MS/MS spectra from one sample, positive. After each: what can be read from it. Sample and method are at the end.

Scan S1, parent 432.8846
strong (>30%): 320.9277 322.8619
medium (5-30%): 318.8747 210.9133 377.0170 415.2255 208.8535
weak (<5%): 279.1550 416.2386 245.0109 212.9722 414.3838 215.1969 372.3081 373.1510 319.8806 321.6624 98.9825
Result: Reads as inorganic or metal-containing ion. This scan alone may not settle the call. Confidence 0.72. Eluted at 9.7 min.

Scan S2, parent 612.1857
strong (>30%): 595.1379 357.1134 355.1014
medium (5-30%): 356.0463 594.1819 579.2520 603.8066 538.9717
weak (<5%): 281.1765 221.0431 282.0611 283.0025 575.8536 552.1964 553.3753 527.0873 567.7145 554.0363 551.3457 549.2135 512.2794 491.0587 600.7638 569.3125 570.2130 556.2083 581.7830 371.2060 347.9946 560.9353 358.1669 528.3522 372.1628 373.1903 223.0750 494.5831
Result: Reads as siloxane background ion. This scan alone may not settle the call. Confidence 0.92. Eluted at 9.9 min.

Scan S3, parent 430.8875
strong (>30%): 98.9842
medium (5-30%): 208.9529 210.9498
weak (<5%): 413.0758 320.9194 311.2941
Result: Reads as inorganic or metal-containing ion. Confidence 0.80. Eluted at 9.6 min.

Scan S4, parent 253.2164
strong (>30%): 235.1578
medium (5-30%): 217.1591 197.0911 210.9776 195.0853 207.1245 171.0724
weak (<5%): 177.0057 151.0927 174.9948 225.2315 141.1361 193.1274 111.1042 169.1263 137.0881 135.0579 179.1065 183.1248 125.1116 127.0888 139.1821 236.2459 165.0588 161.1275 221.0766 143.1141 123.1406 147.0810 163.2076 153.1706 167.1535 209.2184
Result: Composition C16H29O2+; not identified further. This scan alone may not settle the call. Some main peaks are unassigned, so the spectrum may be mixed. Eluted at 9.3 min.

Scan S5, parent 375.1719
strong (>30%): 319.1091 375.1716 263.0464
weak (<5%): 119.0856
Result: Ion formula probably C21H28O4P+. Confidence 0.58. Eluted at 10.2 min.

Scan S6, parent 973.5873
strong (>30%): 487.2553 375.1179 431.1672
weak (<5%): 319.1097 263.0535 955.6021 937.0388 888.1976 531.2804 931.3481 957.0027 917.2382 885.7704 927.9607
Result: Ion formula probably C58H87O8P2+. This scan alone may not settle the call. Confidence 0.82. Eluted at 10.5 min.
Structure candidates for C29H43O4P [2M+H]+, most likely first: CC(C)(C)c1cc2c(c(C(C)(C)C)c1)OP(=O)(O)Oc1c(cc(C(C)(C)C)cc1C(C)(C)C)C2, p=0.30; something else, p=0.70

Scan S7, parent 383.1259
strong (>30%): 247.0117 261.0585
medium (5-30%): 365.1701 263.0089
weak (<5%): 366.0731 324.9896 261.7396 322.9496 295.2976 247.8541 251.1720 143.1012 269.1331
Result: Ion formula probably C23H20NaO4+. This scan alone may not settle the call. Some main peaks are unassigned, so the spectrum may be mixed. Eluted at 9.2 min.

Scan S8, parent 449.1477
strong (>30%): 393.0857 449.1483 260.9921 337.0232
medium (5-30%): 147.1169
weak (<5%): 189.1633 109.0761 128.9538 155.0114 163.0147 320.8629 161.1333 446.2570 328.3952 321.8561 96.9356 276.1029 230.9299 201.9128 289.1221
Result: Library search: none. Tentative formulas, best first: C21H26N2O7P+ 0.41. Losses from the precursor: C4H8 to 393.0857. Low-mass fragments fit 147.1169 C11H15+. Eluted at 10.1 min.

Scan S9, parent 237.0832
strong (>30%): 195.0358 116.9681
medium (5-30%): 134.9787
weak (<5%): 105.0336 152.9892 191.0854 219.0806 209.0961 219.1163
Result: Probably not a sample metabolite as such: calcium adduct ion, CaC8H21O3S+. Confidence 0.93. Eluted at 9.2 min.

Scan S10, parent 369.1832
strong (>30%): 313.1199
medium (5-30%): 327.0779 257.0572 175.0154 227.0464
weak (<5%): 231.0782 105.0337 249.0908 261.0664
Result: Ion formula probably C21H25N2O4+. Confidence 0.73. Eluted at 9.3 min.

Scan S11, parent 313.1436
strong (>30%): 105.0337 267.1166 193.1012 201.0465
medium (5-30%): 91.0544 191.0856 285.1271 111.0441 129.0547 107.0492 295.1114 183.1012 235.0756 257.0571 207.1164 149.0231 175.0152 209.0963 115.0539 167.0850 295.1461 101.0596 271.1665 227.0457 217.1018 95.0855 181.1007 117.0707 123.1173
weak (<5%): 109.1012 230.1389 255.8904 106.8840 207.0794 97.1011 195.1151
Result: C19H21O4+; most likely C19H20O4 as [M+H]+. No structure assigned. Confidence 0.80. Eluted at 9.1 min.
Structure candidates for C19H20O4 [M+H]+, most likely first: (3-acetyloxy-1,3-diphenylpropyl) acetate, CC(=O)OC(CC(OC(C)=O)c1ccccc1)c1ccccc1, p=0.32; something else, p=0.68

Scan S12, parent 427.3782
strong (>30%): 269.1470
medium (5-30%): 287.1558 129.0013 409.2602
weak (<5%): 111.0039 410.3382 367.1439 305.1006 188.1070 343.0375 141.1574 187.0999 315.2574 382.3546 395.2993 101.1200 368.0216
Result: Composition C26H51O4+; not identified further. This scan alone may not settle the call. Some main peaks are unassigned, so the spectrum may be mixed. Eluted at 9.1 min.

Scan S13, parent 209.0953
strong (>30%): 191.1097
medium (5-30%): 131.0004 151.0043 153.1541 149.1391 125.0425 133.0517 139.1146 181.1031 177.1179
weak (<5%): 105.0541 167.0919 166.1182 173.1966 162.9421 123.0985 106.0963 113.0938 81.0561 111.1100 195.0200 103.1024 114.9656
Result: Ion formula probably C15H13O+. This scan alone may not settle the call. Some main peaks are unassigned, so the spectrum may be mixed. Eluted at 9.7 min.

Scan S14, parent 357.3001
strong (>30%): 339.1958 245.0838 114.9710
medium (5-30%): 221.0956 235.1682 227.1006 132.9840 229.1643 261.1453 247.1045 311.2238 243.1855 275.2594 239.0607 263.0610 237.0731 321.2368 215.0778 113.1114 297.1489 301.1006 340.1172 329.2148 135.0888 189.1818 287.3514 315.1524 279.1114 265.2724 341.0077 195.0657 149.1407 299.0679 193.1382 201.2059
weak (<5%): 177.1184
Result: Composition C21H41O4+; not identified further. This scan alone may not settle the call. Some main peaks are unassigned, so the spectrum may be mixed. Eluted at 9.4 min.

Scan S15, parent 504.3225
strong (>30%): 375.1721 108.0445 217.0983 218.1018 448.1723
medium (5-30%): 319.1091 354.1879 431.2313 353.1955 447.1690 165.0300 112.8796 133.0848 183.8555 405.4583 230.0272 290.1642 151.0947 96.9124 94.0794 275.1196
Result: Ion formula probably C29H47NO4P+. Confidence 0.65. Eluted at 9.9 min.

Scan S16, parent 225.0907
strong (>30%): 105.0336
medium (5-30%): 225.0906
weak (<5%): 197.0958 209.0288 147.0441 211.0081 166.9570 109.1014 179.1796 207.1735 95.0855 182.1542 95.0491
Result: C15H13O2+; most likely C15H12O2 as [M+H]+. No structure assigned. Confidence 0.87. Eluted at 9.5 min.
Structure candidates for C15H12O2 [M+H]+, most likely first: Dibenzoylmethane, O=C(CC(=O)c1ccccc1)c1ccccc1, p=0.29; phenyl-(3-phenyloxiran-2-yl)methanone, O=C(c1ccccc1)C1OC1c1ccccc1, p=0.04; something else, p=0.67

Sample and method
Species: Homo sapiens
MS platform: LTQ Orbitrap Velos
Extract: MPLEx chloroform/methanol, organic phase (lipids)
Strain: Calu-3
Material: cultured lung cells, lipid extract
Method: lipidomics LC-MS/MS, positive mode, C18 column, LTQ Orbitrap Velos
Time: 12 h
Treatment: pandemic H1N1 influenza virus (Cal04)
Title: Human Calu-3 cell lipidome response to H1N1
